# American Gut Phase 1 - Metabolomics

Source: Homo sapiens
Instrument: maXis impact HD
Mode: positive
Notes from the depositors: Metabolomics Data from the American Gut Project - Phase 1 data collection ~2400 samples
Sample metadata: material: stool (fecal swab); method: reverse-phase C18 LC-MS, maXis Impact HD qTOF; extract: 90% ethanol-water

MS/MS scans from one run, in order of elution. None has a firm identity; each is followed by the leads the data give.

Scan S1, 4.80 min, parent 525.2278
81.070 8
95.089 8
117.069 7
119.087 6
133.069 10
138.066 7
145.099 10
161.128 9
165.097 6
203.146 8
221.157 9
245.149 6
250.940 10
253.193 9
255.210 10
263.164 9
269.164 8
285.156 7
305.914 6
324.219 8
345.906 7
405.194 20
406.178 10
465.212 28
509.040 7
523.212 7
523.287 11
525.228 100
Fragments with one fitting formula: 138.066 C6H8N3O+, 81.070 C6H9+.

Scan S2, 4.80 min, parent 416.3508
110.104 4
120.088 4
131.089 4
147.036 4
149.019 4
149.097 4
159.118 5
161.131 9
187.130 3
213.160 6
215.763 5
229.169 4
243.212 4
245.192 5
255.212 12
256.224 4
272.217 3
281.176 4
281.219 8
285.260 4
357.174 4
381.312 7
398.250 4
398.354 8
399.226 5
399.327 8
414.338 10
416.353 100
Precursor loses NH3 to 399.327. Ion formula C27H46NO2+; adduct and structure open. A better scan would help confirm this.

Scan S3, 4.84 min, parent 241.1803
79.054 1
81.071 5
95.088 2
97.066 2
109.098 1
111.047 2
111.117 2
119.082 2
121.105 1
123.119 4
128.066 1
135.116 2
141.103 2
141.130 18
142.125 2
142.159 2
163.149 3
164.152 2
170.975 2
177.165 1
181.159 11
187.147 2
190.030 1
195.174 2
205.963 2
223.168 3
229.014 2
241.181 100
Precursor loses C2H4O2 to 181.159. Ion formula C14H25O3+; adduct and structure open. A better scan would help confirm this.

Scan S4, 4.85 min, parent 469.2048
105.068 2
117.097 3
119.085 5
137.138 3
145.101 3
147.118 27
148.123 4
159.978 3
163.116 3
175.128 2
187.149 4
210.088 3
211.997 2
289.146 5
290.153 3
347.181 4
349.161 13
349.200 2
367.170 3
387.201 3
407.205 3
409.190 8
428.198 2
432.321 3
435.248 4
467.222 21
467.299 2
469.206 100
Ion formula probably C21H34NaO10+.

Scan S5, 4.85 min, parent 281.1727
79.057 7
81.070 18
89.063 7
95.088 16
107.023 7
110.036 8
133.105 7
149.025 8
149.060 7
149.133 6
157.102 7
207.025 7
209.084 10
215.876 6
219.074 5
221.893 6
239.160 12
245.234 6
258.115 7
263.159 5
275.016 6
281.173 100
Ion formula probably C14H26NaO4+. A better scan would help confirm this.

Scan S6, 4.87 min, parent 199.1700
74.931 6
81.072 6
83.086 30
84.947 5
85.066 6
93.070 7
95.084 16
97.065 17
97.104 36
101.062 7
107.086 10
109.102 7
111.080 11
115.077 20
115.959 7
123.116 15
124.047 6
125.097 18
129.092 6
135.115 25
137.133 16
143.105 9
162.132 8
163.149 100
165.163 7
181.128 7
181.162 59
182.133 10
Precursor loses 2 H2O to 163.149. Ion formula C12H23O2+; adduct and structure open. A better scan would help confirm this.

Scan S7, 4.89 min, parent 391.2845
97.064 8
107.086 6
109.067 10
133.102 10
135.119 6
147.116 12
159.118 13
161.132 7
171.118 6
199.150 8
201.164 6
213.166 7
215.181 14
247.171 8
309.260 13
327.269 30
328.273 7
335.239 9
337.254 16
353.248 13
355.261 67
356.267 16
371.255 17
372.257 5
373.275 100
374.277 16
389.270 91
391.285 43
Precursor loses H2O to 373.275, 3 H2O to 337.254. Main product ions: 373.275 C24H37O3+, 337.254 C24H33O+, 309.260 C23H33+, 215.181 C16H23+, 159.118 C12H15+, 133.102 C10H13+. Ion formula C24H39O4+; adduct and structure open.

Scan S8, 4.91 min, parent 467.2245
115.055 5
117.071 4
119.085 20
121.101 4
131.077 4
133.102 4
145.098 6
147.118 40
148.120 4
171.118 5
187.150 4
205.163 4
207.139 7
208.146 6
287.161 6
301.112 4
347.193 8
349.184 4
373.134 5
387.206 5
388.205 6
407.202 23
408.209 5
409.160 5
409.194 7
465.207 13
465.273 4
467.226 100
Precursor loses C6H12O6 to 287.161. Ion formula probably C22H36NaO9+. A better scan would help confirm this.

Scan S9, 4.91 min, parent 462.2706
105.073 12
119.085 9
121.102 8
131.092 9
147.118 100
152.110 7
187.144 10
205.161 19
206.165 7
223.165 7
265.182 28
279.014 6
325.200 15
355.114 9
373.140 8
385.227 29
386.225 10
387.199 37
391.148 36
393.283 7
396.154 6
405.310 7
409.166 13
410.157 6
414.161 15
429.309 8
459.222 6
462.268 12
Ion formula C22H40NO9+; adduct and structure open. A better scan would help confirm this.

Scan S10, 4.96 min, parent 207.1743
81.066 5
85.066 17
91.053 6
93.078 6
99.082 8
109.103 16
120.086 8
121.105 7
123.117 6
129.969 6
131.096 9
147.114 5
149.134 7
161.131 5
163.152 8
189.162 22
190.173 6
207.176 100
C14H23O+; most likely C14H22O as [M+H]+. No structure assigned.

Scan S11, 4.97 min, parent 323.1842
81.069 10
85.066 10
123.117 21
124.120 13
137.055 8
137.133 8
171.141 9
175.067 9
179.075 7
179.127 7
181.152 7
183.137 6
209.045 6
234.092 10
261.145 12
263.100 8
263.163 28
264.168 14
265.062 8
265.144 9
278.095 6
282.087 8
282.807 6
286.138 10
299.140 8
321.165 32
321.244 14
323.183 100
Fragments with one fitting formula: 137.133 C10H17+, 123.117 C9H15+, 85.066 C5H9O+.

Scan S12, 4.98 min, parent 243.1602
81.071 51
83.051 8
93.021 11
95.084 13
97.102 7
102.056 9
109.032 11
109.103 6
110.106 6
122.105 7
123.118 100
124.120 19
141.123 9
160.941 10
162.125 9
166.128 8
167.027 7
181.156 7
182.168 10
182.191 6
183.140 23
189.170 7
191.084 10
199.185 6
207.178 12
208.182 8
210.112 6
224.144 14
Precursor loses C2H4O2 to 183.140. C13H23O4+; most likely C13H22O4 as [M+H]+. No structure assigned. A better scan would help confirm this. (p = 0.88)

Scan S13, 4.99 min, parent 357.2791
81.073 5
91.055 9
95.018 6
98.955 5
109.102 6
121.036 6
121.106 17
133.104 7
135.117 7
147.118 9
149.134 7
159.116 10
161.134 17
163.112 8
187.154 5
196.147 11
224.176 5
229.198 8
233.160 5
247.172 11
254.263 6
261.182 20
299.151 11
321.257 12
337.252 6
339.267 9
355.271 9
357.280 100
Peaks explained: 163.112 C11H15O+, 161.134 C12H17+, 147.118 C11H15+, 91.055 C7H7+. Ion formula C24H37O2+; adduct and structure open.

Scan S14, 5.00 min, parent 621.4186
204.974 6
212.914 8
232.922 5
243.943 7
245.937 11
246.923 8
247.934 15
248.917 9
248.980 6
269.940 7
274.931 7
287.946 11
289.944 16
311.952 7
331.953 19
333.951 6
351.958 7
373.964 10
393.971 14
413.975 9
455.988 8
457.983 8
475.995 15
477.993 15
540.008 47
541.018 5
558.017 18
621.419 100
Ion formula probably C30H62NaO11+. This ion alone may not settle the call. Some main peaks are unassigned, so the spectrum may be mixed.

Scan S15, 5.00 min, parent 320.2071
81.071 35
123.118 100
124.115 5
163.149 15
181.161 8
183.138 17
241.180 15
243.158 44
Ion formula probably C15H30NO6+. This ion alone may not settle the call. (p = 0.82)

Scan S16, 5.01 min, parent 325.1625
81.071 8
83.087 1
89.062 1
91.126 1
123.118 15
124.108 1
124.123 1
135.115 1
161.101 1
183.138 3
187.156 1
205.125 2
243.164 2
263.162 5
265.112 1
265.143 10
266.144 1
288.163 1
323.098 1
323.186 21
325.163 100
Precursor loses C2H4O2 to 265.143. Ion formula probably C15H26NaO6+. A better scan would help confirm this. (p = 0.82)

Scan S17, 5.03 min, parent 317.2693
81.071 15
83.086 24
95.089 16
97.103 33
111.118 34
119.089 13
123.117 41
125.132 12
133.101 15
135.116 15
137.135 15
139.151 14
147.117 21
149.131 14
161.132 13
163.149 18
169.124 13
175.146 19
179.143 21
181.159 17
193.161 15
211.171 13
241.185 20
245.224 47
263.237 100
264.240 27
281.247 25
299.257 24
Ion formula C18H37O4+; adduct and structure open. This ion alone may not settle the call.

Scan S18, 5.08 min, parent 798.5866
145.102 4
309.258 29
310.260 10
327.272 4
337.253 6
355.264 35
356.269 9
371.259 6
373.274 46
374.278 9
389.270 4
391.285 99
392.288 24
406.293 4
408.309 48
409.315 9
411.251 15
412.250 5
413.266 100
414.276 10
Ion formula probably C48H80NO8+. This ion alone may not settle the call.

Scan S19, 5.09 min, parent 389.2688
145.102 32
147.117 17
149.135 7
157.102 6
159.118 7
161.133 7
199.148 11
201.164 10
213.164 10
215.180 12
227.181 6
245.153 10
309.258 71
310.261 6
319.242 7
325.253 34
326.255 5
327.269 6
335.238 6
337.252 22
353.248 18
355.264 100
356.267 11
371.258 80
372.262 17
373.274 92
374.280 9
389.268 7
Ion formula C24H37O4+; adduct and structure open. A better scan would help confirm this.
